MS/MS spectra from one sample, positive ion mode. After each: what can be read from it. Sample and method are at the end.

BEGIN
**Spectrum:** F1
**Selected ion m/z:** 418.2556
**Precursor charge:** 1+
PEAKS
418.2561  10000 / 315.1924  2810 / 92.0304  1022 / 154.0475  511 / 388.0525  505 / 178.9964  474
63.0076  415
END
Ranked ion formulas (unconfirmed): C22H35F3NO3+, score 0.14. It comes off at 636 s.

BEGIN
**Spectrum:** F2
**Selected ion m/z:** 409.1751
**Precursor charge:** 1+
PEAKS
130.0652  10000 C9H8N+ / 247.1175  2659 / 271.1228  2561 / 259.1227  1725 / 246.1130  1383 C14H16NO3+ / 248.2365  1087
144.0657  1083 C6H10NO3+ / 126.0547  701 C6H8NO2+ / 245.1075  505 C17H13N2+ / 86.0970  357 / 172.0759  348 / 257.1078  307
85.0288  276 / 271.1508  267 / 258.1153  229 / 266.2458  191 / 274.1071  186 / 292.1178  154
END
Best ion formula, uncertain: C23H25N2O5+. Estimated probability 0.69. It comes off at 636 s.
Possible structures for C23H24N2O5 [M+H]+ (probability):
- COc1ccc(C)cc1NC(=O)COC(=O)CC1c2ccccc2C=CN1C(C)=O (11%)
- CCOc1ccc(NC(=O)COC(=O)CC2c3ccccc3C=CN2C(C)=O)cc1 (7%)
- COc1ccc(NC(=O)C(C)OC(=O)CC2c3ccccc3C=CN2C(C)=O)cc1 (5%)
- other (77%)

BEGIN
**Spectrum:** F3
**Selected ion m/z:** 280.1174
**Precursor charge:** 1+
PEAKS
118.0653  10000 C8H8N+ / 160.0757  4080 C10H10NO+ / 130.0652  2627 C9H8N+ / 85.0289  1874 C4H5O2+ / 158.0599  1163 C10H8NO+ / 97.0287  887 C5H5O2+
252.0842  641 / 214.0865  586 C13H12NO2+ (CH6O3 lost) / 262.1074  543 C14H16NO4+ (H2O lost) / 132.0810  439 C9H10N+ / 127.0393  430 C6H7O3+ / 244.0978  401 C14H14NO3+ (2 H2O lost)
263.2483  388 / 121.0649  275 / 184.0758  270 / 69.0342  265 / 226.0861  252 / 103.0394  247
END
Tentatively iglu#1, OCC1OC(n2ccc3ccccc32)C(O)C(O)C1O (C14H17NO5, [M+H]+). Estimated probability 0.50. It comes off at 636 s.
Possible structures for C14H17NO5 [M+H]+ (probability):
- iglu#1, OCC1OC(n2ccc3ccccc32)C(O)C(O)C1O (50%)
- other (50%)

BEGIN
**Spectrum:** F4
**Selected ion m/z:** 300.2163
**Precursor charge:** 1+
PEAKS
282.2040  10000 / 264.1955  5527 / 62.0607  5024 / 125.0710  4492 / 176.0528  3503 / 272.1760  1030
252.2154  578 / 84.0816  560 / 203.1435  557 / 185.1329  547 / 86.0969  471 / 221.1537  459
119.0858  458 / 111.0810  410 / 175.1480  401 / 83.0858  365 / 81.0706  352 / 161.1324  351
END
Best ion formula, uncertain: C16H30NO4+. It comes off at 636 s.

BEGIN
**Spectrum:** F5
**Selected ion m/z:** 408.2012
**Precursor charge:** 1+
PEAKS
124.0395  10000 C6H6NO2+ / 113.0600  6968 C6H9O2+ / 95.0496  5684 C6H7O+ / 83.0497  4575 C5H7O+ / 106.0291  3284 C6H4NO+ / 236.0916  2649 C12H14NO4+
85.0654  1366 C5H9O+ / 178.0862  765 C10H12NO2+ / 109.1015  723 C8H13+ / 55.0550  536 C4H7+ / 67.0550  356 / 254.1020  293
372.2140  219 / 246.1133  213
END
Best ion formula, uncertain: C21H30NO7+. Estimated probability 0.51. It comes off at 639 s.

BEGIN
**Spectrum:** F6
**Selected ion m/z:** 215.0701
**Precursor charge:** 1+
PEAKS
215.0705  10000 precursor / 173.0598  4492 C11H9O2+ (C2H2O lost) / 187.0750  2077 C12H11O2+ (CO lost) / 158.9281  1330 / 159.0806  1163 C11H11O+ (C2O2 lost) / 84.9603  1094
197.0608  1029 C13H9O2+ (H2O lost) / 95.0858  664 / 176.9387  632 / 131.0859  599 C10H11+ (C3O3 lost) / 159.1165  486 / 81.0703  482
169.0647  453 C12H9O+ (CH2O2 lost) / 186.9222  446 / 141.1105  413 / 105.0331  340 C7H5O+ / 75.0639  277
END
Likely formula C13H10O3 ([M+H]+, ion C13H11O3+). Estimated probability 0.70. It comes off at 641 s.
Possible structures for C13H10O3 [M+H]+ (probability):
- 2-acetyl-3-methylnaphthalene-1,4-dione, CC(=O)C1=C(C)C(=O)c2ccccc2C1=O (34%)
- 2-(2-oxopropyl)naphthalene-1,4-dione, CC(=O)CC1=CC(=O)c2ccccc2C1=O (13%)
- other (53%)

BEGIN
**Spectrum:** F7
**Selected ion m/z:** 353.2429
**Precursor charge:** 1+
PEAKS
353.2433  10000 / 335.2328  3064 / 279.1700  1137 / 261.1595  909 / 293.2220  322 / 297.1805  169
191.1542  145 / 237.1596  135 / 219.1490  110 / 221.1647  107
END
Best ion formula, uncertain: C19H33N2O4+. It comes off at 641 s.

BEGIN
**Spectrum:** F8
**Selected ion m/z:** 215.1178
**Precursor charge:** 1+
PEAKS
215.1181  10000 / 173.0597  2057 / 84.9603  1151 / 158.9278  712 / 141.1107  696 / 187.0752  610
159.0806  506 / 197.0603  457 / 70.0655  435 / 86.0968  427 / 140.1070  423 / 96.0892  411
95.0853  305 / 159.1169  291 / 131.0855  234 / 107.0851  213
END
Fragments with one fitting formula: 159.1169 C12H15+, 159.0806 C11H11O+, 131.0855 C10H11+, 95.0853 C7H11+, 86.0968 C5H12N+, 70.0655 C4H8N+. It comes off at 641 s.

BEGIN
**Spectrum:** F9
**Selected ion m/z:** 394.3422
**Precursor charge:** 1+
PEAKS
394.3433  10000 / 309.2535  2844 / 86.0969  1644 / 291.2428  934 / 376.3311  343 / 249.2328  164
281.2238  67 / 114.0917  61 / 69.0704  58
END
Best ion formula, uncertain: C23H44N3O2+. It comes off at 642 s.

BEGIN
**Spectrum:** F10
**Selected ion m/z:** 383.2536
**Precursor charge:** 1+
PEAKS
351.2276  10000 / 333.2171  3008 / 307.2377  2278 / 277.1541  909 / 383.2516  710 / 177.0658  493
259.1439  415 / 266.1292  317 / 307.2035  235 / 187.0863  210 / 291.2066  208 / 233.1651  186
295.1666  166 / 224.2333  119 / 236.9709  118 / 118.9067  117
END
Likely formula C20H34N2O5 ([M+H]+, ion C20H35N2O5+). It comes off at 642 s.

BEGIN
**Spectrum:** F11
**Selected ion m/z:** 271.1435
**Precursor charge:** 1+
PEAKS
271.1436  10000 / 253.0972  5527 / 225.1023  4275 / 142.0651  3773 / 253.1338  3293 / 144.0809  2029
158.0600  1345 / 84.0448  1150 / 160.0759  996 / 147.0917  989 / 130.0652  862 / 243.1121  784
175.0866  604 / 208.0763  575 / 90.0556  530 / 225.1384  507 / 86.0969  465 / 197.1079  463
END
Mass differences fit H2O to 253.1338, C2H4 to 243.1121, C2H6O to 225.1023. Fragments with one fitting formula: 147.0917 C9H11N2+, 144.0809 C10H10N+, 142.0651 C10H8N+, 130.0652 C9H8N+, 90.0556 C3H8NO2+, 86.0969 C5H12N+, 84.0448 C4H6NO+. It comes off at 644 s.

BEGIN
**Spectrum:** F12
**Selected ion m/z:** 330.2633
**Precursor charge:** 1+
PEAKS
62.0608  10000 C2H8NO+ / 88.0397  1151 C3H6NO2+ / 294.2422  1135 / 95.0859  1063 C7H11+ / 81.0704  784 C6H9+ / 109.1014  727 C8H13+
312.2530  585 / 121.1013  531 C9H13+ / 215.1792  529 C16H23+ / 67.0549  491 C5H7+ / 135.1168  484 C10H15+ / 233.1902  402 C16H25O+ (C2H11NO3 lost)
191.1794  367 / 107.0858  365 / 93.0702  358 / 149.1325  354 / 123.1169  280 / 276.2320  261
END
Tentatively the lipid NAE 16:1;O2 (C18H35NO4, [M+H]+). Estimated probability 0.57. It comes off at 644 s.

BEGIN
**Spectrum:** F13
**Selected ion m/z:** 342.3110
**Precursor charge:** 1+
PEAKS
212.2007  10000 C13H26NO+ / 342.3114  5356 precursor / 144.0807  1084 C10H10N+ / 130.0652  593 C9H8N+ / 114.0916  478 C6H12NO+ / 325.2849  388
324.3016  308 / 171.1492  187 / 81.0704  165 / 86.0967  157 / 188.1754  151 / 324.2141  146
283.2758  139 / 95.0863  128 / 179.0863  120 / 105.0703  113 / 95.0036  107 / 107.9842  103
END
Likely formula C19H39N3O2 ([M+H]+, ion C19H40N3O2+). Estimated probability 0.71. It comes off at 646 s.

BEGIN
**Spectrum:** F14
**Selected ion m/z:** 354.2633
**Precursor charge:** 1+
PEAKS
62.0608  10000 C2H8NO+ / 318.2427  2556 C20H32NO2+ (2 H2O lost) / 119.0860  1606 C9H11+ / 95.0858  1558 C7H11+ / 86.0605  1312 C4H8NO+ / 121.1013  1227 C9H13+
292.2372  1174 / 67.0549  1042 C5H7+ / 159.1165  874 C12H15+ / 133.1011  864 C10H13+ / 123.0804  861 C8H11O+ / 114.0918  809 C6H12NO+
107.0859  763 C8H11+ / 269.2594  712 / 156.8448  701 / 84.0812  686 C5H10N+ / 173.1319  685 / 79.0546  678 C6H7+
END
Likely formula C20H35NO4 ([M+H]+, ion C20H36NO4+). Estimated probability 0.84. It comes off at 649 s.

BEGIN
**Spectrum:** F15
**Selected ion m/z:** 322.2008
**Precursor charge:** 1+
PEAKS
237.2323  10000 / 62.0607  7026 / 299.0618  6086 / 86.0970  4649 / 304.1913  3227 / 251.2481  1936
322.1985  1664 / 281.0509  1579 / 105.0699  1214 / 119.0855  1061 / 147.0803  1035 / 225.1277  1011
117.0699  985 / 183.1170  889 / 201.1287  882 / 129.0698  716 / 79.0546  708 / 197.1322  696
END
Mass differences fit H2O to 304.1913. Fragments with one fitting formula: 129.0698 C10H9+, 119.0855 C9H11+, 117.0699 C9H9+, 105.0699 C8H9+, 86.0970 C5H12N+, 79.0546 C6H7+, 62.0607 C2H8NO+. It comes off at 650 s.

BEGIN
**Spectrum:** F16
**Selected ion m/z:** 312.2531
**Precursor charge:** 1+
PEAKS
62.0607  10000 C2H8NO+ / 85.0289  3901 C4H5O2+ / 208.2059  3335 C14H26N+ / 81.0703  2087 C6H9+ / 95.0858  1752 C7H11+ / 70.0658  1642 C4H8N+
88.0398  1498 C3H6NO2+ / 84.0812  1209 C5H10N+ / 109.1015  937 C8H13+ / 67.0549  927 C5H7+ / 151.1122  914 C10H15O+ / 294.2433  839 C18H32NO2+ (H2O lost)
121.1014  803 C9H13+ / 112.0759  798 C6H10NO+ / 169.1223  718 C10H17O2+ / 253.1430  704 / 107.0857  692 C8H11+ / 280.2093  686
END
Tentatively the lipid NAE 16:2;O (C18H33NO3, [M+H]+). Estimated probability 0.56. It comes off at 652 s.

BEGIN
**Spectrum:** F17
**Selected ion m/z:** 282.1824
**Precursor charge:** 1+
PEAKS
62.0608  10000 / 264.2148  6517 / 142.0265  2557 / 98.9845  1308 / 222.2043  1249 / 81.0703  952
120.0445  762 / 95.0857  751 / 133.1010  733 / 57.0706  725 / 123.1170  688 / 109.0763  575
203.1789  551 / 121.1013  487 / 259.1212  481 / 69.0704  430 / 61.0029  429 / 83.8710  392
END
Fragments with one fitting formula: 123.1170 C9H15+, 109.0763 C6H9N2+, 95.0857 C7H11+, 81.0703 C6H9+, 57.0706 C4H9+. It comes off at 654 s.

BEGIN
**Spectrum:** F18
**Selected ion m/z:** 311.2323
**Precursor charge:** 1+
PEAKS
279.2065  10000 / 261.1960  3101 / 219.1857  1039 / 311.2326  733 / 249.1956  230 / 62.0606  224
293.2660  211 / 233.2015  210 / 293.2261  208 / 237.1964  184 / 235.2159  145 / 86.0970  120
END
Best ion formula, uncertain: C17H31N2O3+. It comes off at 654 s.

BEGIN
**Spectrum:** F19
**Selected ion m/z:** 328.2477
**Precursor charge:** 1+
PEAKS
62.0607  10000 C2H8NO+ / 292.2268  6226 / 310.2375  1385 / 173.1326  1112 C13H17+ / 95.0859  1041 C7H11+ / 81.0705  981 C6H9+
121.1013  794 C9H13+ / 109.1016  763 C8H13+ / 147.1168  744 C11H15+ / 189.1634  742 / 88.0399  668 C3H6NO2+ / 213.1640  581 C16H21+
226.0863  578 / 131.0856  547 C10H11+ / 171.1164  542 C13H15+ / 107.0861  533 C8H11+ / 157.1011  515 C12H13+ / 93.0703  460 C7H9+
END
Tentatively the lipid NAE 16:2;O2 (C18H33NO4, [M+H]+). Estimated probability 0.67. It comes off at 655 s.

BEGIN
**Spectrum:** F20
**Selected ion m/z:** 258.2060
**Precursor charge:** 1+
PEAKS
95.0860  10000 C7H11+ / 62.0608  9644 C2H8NO+ / 151.1483  6362 C11H19+ / 179.1429  4858 C12H19O+ (C2H9NO2 lost) / 81.0705  3486 C6H9+ / 161.1327  3318 C12H17+ (C2H11NO3 lost)
109.1013  2161 C8H13+ / 67.0550  1265 C5H7+ / 84.0814  1157 C5H10N+ / 121.1015  977 C9H13+ / 92.0307  898 / 69.0704  859 C5H9+
86.0968  819 C5H12N+ / 185.1366  635 / 119.0858  619 C9H11+ / 184.1339  611 C10H18NO2+ (C4H10O lost) / 240.2334  601 / 197.1530  531
END
Likely formula C14H27NO3 ([M+H]+, ion C14H28NO3+). Estimated probability 0.84. It comes off at 655 s.

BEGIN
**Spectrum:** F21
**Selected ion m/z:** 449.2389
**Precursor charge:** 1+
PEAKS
235.1073  10000 / 70.0657  6729 C4H8N+ / 215.1389  6196 C10H19N2O3+ / 179.1182  3242 C10H15N2O+ / 169.1334  945 C9H17N2O+ / 215.2347  659
431.1943  609 / 73.0621  592 / 109.1019  544 C8H13+
END
Likely formula C22H32N4O6 ([M+H]+, ion C22H33N4O6+). Estimated probability 0.94. It comes off at 655 s.

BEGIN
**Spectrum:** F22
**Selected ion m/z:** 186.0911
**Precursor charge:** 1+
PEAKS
186.0913  10000 precursor / 168.0807  2203 C12H10N+ (H2O lost) / 158.0963  1125 C11H12N+ (CO lost) / 69.0341  570 C4H5O+ / 144.0806  422 C10H10N+ (C2H2O lost) / 109.0525  310 C6H7NO+•
143.0729  245 C10H9N+• / 130.0653  211 C9H8N+ (C3H4O lost) / 171.0679  188 / 157.0882  123 / 84.9600  119 / 92.0493  118 C6H6N+ (C6H6O lost)
108.0448  111 C6H6NO+ (C6H6 lost) / 159.0800  98 C11H11O+ (HCN lost) / 141.0693  85 / 72.0380  77
END
Likely formula C12H11NO ([M+H]+, ion C12H12NO+). Estimated probability 0.83. It comes off at 656 s.

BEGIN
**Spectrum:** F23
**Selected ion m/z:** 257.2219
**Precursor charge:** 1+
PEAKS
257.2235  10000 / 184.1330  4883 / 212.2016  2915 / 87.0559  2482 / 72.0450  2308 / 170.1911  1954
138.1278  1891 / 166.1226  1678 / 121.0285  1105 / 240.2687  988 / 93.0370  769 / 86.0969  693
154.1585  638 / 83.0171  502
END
Mass differences fit CH3NO to 212.2016. Fragments with one fitting formula: 170.1911 C11H24N+, 138.1278 C9H16N+, 87.0559 C3H7N2O+, 86.0969 C5H12N+, 72.0450 C3H6NO+. It comes off at 657 s.

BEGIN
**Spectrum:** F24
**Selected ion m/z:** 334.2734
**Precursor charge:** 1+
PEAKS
334.2744  10000 precursor / 119.0857  9932 C9H11+ / 91.0547  2800 C7H7+ / 242.2112  2279 C14H28NO2+ (C7H8 lost) / 214.1800  1713 C12H24NO2+ / 58.0659  1158 C3H8N+
86.0971  591 C5H12N+ / 70.0656  564 C4H8N+ / 263.2481  540 / 92.0370  438 / 216.0111  386 / 62.0608  348
END
Likely formula C21H36NO2 ([M]+, ion C21H36NO2+). Estimated probability 0.82. It comes off at 657 s.
Possible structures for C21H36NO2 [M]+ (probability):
- C[N+](C)(CCCCCCCCCCCC(=O)O)Cc1ccccc1 (in silico) (12%)
- CCc1ccc(C[N+](C)(C)CCCCCCCCCC(=O)O)cc1 (in silico) (4%)
- other (84%)

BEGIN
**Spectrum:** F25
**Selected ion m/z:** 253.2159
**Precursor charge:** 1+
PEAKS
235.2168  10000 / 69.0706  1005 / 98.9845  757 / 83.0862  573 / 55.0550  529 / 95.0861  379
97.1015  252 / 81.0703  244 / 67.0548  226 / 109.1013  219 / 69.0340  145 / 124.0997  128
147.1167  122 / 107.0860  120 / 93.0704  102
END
Best ion formula, uncertain: C16H29O2+. Some main peaks are unassigned, so the spectrum may be mixed. It comes off at 659 s.

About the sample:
Sample origin: Caenorhabditis elegans
Acquired on: Q Exactive HF
Method: MS2 acquisition: top5
Material: spent medium (exo-metabolome)
Genotype: wild type (N2)
Title: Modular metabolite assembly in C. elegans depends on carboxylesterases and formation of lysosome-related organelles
